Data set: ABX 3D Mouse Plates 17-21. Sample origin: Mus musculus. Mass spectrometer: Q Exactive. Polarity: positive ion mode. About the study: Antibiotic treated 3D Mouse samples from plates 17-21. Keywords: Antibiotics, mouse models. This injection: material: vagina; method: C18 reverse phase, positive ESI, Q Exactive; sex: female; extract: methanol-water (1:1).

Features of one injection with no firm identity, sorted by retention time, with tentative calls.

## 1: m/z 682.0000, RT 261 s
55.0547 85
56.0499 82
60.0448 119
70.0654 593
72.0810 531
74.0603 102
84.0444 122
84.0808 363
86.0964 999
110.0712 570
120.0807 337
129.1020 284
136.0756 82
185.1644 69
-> Low-mass fragments fit 136.0756 C8H10NO+, 129.1020 C6H13N2O+, 120.0807 C8H10N+, 110.0712 C5H8N3+, 86.0964 C5H12N+, 84.0808 C5H10N+, 84.0444 C4H6NO+, 74.0603 C3H8NO+, 72.0810 C4H10N+, 70.0654 C4H8N+, 60.0448 C2H6NO+, 56.0499 C3H6N+, 55.0547 C4H7+. Often a marker: 120.0807 (phenylalanine immonium), 110.0712 (histidine immonium), 86.0964 (leucine or isoleucine immonium); isomers are possible.

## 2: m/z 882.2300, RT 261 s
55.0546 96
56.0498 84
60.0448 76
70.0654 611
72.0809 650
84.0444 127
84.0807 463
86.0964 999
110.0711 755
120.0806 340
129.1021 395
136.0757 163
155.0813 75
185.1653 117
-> Low-mass fragments fit 155.0813 C7H11N2O2+, 136.0757 C8H10NO+, 129.1021 C6H13N2O+, 120.0806 C8H10N+, 110.0711 C5H8N3+, 86.0964 C5H12N+, 84.0807 C5H10N+, 84.0444 C4H6NO+, 72.0809 C4H10N+, 70.0654 C4H8N+, 60.0448 C2H6NO+, 56.0498 C3H6N+, 55.0546 C4H7+. Often a marker: 136.0757 (tyrosine immonium), 120.0806 (phenylalanine immonium), 110.0711 (histidine immonium); isomers are possible.

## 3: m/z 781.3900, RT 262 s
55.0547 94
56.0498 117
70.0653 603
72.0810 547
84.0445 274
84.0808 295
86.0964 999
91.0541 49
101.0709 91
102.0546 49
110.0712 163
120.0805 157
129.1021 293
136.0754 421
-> Low-mass fragments fit 136.0754 C8H10NO+, 129.1021 C6H13N2O+, 120.0805 C8H10N+, 110.0712 C5H8N3+, 101.0709 C4H9N2O+, 86.0964 C5H12N+, 84.0808 C5H10N+, 84.0445 C4H6NO+, 72.0810 C4H10N+, 70.0653 C4H8N+, 56.0498 C3H6N+, 55.0547 C4H7+. Often a marker: 136.0754 (tyrosine immonium), 120.0805 (phenylalanine immonium), 110.0712 (histidine immonium); isomers are possible.

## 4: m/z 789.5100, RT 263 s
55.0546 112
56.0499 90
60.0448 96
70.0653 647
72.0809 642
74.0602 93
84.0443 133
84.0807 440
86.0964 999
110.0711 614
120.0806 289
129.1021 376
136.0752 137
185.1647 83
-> Low-mass fragments fit 129.1021 C6H13N2O+, 120.0806 C8H10N+, 110.0711 C5H8N3+, 86.0964 C5H12N+, 84.0807 C5H10N+, 84.0443 C4H6NO+, 74.0602 C3H8NO+, 72.0809 C4H10N+, 70.0653 C4H8N+, 60.0448 C2H6NO+, 56.0499 C3H6N+, 55.0546 C4H7+. Often a marker: 120.0806 (phenylalanine immonium), 110.0711 (histidine immonium), 86.0964 (leucine or isoleucine immonium); isomers are possible.

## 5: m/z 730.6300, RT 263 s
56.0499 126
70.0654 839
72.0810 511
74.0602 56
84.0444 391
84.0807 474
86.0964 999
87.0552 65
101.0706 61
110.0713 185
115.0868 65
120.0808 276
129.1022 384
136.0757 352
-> Low-mass fragments fit 136.0757 C8H10NO+, 129.1022 C6H13N2O+, 120.0808 C8H10N+, 115.0868 C5H11N2O+, 110.0713 C5H8N3+, 101.0706 C4H9N2O+, 87.0552 C3H7N2O+, 86.0964 C5H12N+, 84.0807 C5H10N+, 84.0444 C4H6NO+, 74.0602 C3H8NO+, 72.0810 C4H10N+, 70.0654 C4H8N+, 56.0499 C3H6N+. Often a marker: 136.0757 (tyrosine immonium), 120.0808 (phenylalanine immonium), 110.0713 (histidine immonium); isomers are possible. Ranked ion formulas (unconfirmed): C41H84N3O7+ 0.37.

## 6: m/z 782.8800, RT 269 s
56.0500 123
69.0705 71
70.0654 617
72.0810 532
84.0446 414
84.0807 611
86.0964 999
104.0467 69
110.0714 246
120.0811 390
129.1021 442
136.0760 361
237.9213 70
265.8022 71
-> Low-mass fragments fit 136.0760 C8H10NO+, 129.1021 C6H13N2O+, 120.0811 C8H10N+, 110.0714 C5H8N3+, 86.0964 C5H12N+, 84.0807 C5H10N+, 84.0446 C4H6NO+, 72.0810 C4H10N+, 70.0654 C4H8N+, 69.0705 C5H9+, 56.0500 C3H6N+. Often a marker: 136.0760 (tyrosine immonium), 120.0811 (phenylalanine immonium), 110.0714 (histidine immonium); isomers are possible.

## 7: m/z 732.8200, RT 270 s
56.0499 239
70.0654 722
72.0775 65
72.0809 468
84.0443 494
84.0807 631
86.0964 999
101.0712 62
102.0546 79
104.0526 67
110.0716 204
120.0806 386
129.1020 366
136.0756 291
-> Low-mass fragments fit 136.0756 C8H10NO+, 129.1020 C6H13N2O+, 120.0806 C8H10N+, 102.0546 C4H8NO2+, 101.0712 C4H9N2O+, 86.0964 C5H12N+, 84.0807 C5H10N+, 84.0443 C4H6NO+, 72.0809 C4H10N+, 70.0654 C4H8N+, 56.0499 C3H6N+. Often a marker: 136.0756 (tyrosine immonium), 120.0806 (phenylalanine immonium), 86.0964 (leucine or isoleucine immonium); isomers are possible.

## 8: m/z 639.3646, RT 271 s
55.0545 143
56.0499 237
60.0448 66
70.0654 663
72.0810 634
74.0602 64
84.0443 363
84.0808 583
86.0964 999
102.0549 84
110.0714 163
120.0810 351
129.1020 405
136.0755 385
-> Low-mass fragments fit 136.0755 C8H10NO+, 129.1020 C6H13N2O+, 120.0810 C8H10N+, 110.0714 C5H8N3+, 102.0549 C4H8NO2+, 86.0964 C5H12N+, 84.0808 C5H10N+, 84.0443 C4H6NO+, 74.0602 C3H8NO+, 72.0810 C4H10N+, 70.0654 C4H8N+, 60.0448 C2H6NO+, 56.0499 C3H6N+, 55.0545 C4H7+. Often a marker: 136.0755 (tyrosine immonium), 120.0810 (phenylalanine immonium), 110.0714 (histidine immonium); isomers are possible. Ranked ion formulas (unconfirmed): C36H51N2O8+ 0.08.

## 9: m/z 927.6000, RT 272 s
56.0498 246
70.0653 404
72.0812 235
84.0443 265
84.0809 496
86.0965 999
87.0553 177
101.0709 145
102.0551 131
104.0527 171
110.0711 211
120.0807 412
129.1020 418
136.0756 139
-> Low-mass fragments fit 136.0756 C8H10NO+, 129.1020 C6H13N2O+, 120.0807 C8H10N+, 110.0711 C5H8N3+, 102.0551 C4H8NO2+, 101.0709 C4H9N2O+, 87.0553 C3H7N2O+, 86.0965 C5H12N+, 84.0809 C5H10N+, 84.0443 C4H6NO+, 72.0812 C4H10N+, 70.0653 C4H8N+, 56.0498 C3H6N+. Often a marker: 120.0807 (phenylalanine immonium), 110.0711 (histidine immonium), 86.0965 (leucine or isoleucine immonium); isomers are possible.

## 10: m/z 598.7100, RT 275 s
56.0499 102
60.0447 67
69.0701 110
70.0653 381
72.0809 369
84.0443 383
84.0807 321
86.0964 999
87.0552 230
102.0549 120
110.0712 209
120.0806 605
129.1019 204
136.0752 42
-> Low-mass fragments fit 129.1019 C6H13N2O+, 120.0806 C8H10N+, 110.0712 C5H8N3+, 102.0549 C4H8NO2+, 87.0552 C3H7N2O+, 86.0964 C5H12N+, 84.0807 C5H10N+, 84.0443 C4H6NO+, 72.0809 C4H10N+, 70.0653 C4H8N+, 69.0701 C5H9+, 60.0447 C2H6NO+, 56.0499 C3H6N+. Often a marker: 120.0806 (phenylalanine immonium), 110.0712 (histidine immonium), 86.0964 (leucine or isoleucine immonium); isomers are possible.

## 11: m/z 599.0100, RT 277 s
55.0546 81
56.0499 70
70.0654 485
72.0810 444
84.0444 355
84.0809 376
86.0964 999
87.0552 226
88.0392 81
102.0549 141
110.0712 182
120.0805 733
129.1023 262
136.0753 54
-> Low-mass fragments fit 136.0753 C8H10NO+, 129.1023 C6H13N2O+, 120.0805 C8H10N+, 110.0712 C5H8N3+, 102.0549 C4H8NO2+, 88.0392 C3H6NO2+, 87.0552 C3H7N2O+, 86.0964 C5H12N+, 84.0809 C5H10N+, 84.0444 C4H6NO+, 72.0810 C4H10N+, 70.0654 C4H8N+, 56.0499 C3H6N+, 55.0546 C4H7+. Often a marker: 120.0805 (phenylalanine immonium), 110.0712 (histidine immonium), 86.0964 (leucine or isoleucine immonium); isomers are possible. Ranked ion formulas (unconfirmed): C17H15N2O22+ 0.21.

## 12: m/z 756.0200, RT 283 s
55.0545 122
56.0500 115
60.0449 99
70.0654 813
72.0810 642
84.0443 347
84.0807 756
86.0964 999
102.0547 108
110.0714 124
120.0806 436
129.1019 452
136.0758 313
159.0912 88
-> Low-mass fragments fit 159.0912 C10H11N2+, 136.0758 C8H10NO+, 129.1019 C6H13N2O+, 120.0806 C8H10N+, 110.0714 C5H8N3+, 102.0547 C4H8NO2+, 86.0964 C5H12N+, 84.0807 C5H10N+, 84.0443 C4H6NO+, 72.0810 C4H10N+, 70.0654 C4H8N+, 60.0449 C2H6NO+, 56.0500 C3H6N+, 55.0545 C4H7+. Often a marker: 136.0758 (tyrosine immonium), 120.0806 (phenylalanine immonium), 86.0964 (leucine or isoleucine immonium); isomers are possible.

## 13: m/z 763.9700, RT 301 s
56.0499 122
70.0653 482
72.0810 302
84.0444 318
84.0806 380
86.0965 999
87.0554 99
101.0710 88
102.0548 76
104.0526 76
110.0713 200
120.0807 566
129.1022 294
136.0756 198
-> Low-mass fragments fit 136.0756 C8H10NO+, 129.1022 C6H13N2O+, 120.0807 C8H10N+, 110.0713 C5H8N3+, 102.0548 C4H8NO2+, 101.0710 C4H9N2O+, 87.0554 C3H7N2O+, 86.0965 C5H12N+, 84.0806 C5H10N+, 84.0444 C4H6NO+, 72.0810 C4H10N+, 70.0653 C4H8N+, 56.0499 C3H6N+. Often a marker: 136.0756 (tyrosine immonium), 120.0807 (phenylalanine immonium), 110.0713 (histidine immonium); isomers are possible.

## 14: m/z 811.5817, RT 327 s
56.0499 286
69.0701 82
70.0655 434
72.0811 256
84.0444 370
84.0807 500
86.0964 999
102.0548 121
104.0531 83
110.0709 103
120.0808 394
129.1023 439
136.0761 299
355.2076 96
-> Low-mass fragments fit 136.0761 C8H10NO+, 129.1023 C6H13N2O+, 120.0808 C8H10N+, 110.0709 C5H8N3+, 102.0548 C4H8NO2+, 86.0964 C5H12N+, 84.0807 C5H10N+, 84.0444 C4H6NO+, 72.0811 C4H10N+, 70.0655 C4H8N+, 69.0701 C5H9+, 56.0499 C3H6N+. Often a marker: 136.0761 (tyrosine immonium), 120.0808 (phenylalanine immonium), 86.0964 (leucine or isoleucine immonium); isomers are possible.

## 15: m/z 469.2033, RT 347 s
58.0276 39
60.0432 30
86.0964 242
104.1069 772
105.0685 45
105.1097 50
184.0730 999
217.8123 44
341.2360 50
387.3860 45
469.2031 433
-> Low-mass fragments fit 104.1069 C5H14NO+, 86.0964 C5H12N+. Often a marker: 104.1069 (choline); isomers are possible.

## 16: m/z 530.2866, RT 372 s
57.0339 377 C3H5O+
67.0546 141 C5H7+
79.0545 100 C6H7+
81.0695 106 C6H9+
91.0541 284 C7H7+
95.0854 101 C7H11+
103.0389 999 C4H7O3+
104.1068 145 C5H14NO+
105.0696 124 C8H9+
119.0853 256 C9H11+
133.1007 124 C10H13+
157.0490 106 C7H9O4+
203.1790 104 C15H23+
389.2701 298
-> Ion formula probably C26H45NO8P+.

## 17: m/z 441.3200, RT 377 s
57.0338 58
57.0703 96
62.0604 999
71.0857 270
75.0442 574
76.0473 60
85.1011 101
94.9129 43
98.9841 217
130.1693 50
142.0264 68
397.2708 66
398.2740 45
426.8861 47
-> Low-mass fragments fit 85.1011 C6H13+, 75.0442 C3H7O2+, 71.0857 C5H11+, 62.0604 C2H8NO+, 57.0703 C4H9+, 57.0338 C3H5O+.

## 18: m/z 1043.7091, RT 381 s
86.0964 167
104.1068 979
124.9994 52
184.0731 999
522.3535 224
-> Low-mass fragments fit 104.1068 C5H14NO+, 86.0964 C5H12N+. Often a marker: 104.1068 (choline); isomers are possible.

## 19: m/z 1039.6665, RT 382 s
52.0089 42
86.0965 91 C5H12N+
104.1069 999 C5H14NO+
133.9936 69
146.9823 56
277.8797 54
459.2456 108
485.2581 111
518.3180 84
544.3331 77
1008.2914 65
-> A weak lead: LPC 18:2, C26H50NO7P, [2M+H]+. Another ion of the same compound would help confirm this. (p = 0.68)

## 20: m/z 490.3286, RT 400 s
55.0545 92 C4H7+
56.0499 84 C3H6N+
67.0545 205 C5H7+
69.0702 98 C5H9+
70.0653 150 C4H8N+
81.0700 226 C6H9+
84.0808 93 C5H10N+
95.0855 219 C7H11+
318.3150 977 C22H40N+
336.3252 999 C22H42NO+
337.3280 85
416.2912 72 C22H43NO4P+ (C3H6O2 lost)
472.3173 417 C25H47NO5P+ (H2O lost)
490.3290 487 precursor
-> A weak lead: LPE O-20:3, C25H48NO6P, [M+H]+. (p = 0.86)

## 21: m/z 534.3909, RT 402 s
60.0812 35
86.0966 141 C5H12N+
104.1068 999 C5H14NO+
124.9997 40
184.0733 139 C5H15NO4P+
534.3947 41 precursor
-> Probably LPC O-20:2, C28H56NO6P, as [M+H]+. (p = 0.83)

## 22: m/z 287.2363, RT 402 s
69.0703 70 C5H9+
105.0702 233 C8H9+
119.0858 82 C9H11+
131.0858 215 C10H11+
145.1005 65 C11H13+
157.1019 233 C12H13+
171.1175 211 C13H15+
175.1487 145 C13H19+
185.1332 159 C14H17+
187.1486 80 C14H19+
199.1480 84 C15H19+ (C5H12O lost)
203.1792 62 C15H23+ (C5H8O lost)
269.2265 688 C20H29+ (H2O lost)
287.2365 999 precursor
-> C20H31O+; most likely C20H32O2 as [M+H-H2O]+. No structure assigned. (p = 0.84)

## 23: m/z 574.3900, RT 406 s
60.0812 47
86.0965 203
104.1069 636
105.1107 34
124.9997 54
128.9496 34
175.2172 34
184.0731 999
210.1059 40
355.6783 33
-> Low-mass fragments fit 104.1069 C5H14NO+, 86.0965 C5H12N+. Often a marker: 104.1069 (choline); isomers are possible.

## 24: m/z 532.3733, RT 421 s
86.0965 141 C5H12N+
104.1069 999 C5H14NO+
146.9820 79 C2H5NaO4P+
473.3005 544 C23H47NaO6P+ (C3H9N lost)
-> Probably LPC O-18:0, C26H56NO6P, as [M+Na]+. (p = 0.84)

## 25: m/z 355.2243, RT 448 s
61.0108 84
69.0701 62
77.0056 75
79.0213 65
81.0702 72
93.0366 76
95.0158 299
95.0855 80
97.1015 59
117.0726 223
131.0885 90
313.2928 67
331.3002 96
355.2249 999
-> Ion formula probably C21H32NaO3+. Another ion of the same compound would help confirm this.

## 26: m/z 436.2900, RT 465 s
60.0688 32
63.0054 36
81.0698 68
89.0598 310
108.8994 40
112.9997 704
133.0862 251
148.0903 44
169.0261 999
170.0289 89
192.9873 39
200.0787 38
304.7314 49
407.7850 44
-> Low-mass fragments fit 133.0862 C6H13O3+, 89.0598 C4H9O2+, 81.0698 C6H9+. Often a marker: 133.0862 (polyethylene glycol unit), 89.0598 (polyethylene glycol unit); isomers are possible.

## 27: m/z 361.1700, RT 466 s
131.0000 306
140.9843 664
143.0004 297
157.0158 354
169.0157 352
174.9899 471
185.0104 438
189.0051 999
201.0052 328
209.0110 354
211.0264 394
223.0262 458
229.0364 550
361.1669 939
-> Probably not a sample metabolite as such: nickel adduct ion, NiC17H35O2S+. (p = 0.69)

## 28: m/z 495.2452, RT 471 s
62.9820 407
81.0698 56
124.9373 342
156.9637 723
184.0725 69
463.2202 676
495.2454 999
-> Precursor loses CH4O to 463.2202. Low-mass fragments fit 81.0698 C6H9+.

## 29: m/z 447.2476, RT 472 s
57.0703 86 C4H9+
71.0859 71 C5H11+
76.0695 31
90.0679 39
95.0856 54 C7H11+
134.9816 575 CH5NaO4P+
154.9090 40
209.0186 78 C4H11NaO6P+
235.2635 39
313.2733 313 C19H37O3+
353.2683 46
429.2398 49
447.2476 999 precursor
-> Tentatively CCCCCCCCCCCCCCCC(=O)OCC(O)COP(=O)(O)OC or a related isomer (C20H41O7P, [M+Na]+). Likely class: Glycerophospholipids. (p = 0.57).
Possible structures for C20H41O7P [M+Na]+ (probability): CCCCCCCCCCCCCCCC(=O)OCC(O)COP(=O)(O)OC (0.57); CCCCCCCCCCCCCCCC(=O)OC(CO)COP(=O)(O)OC (in silico) (0.05); none of these (0.38)
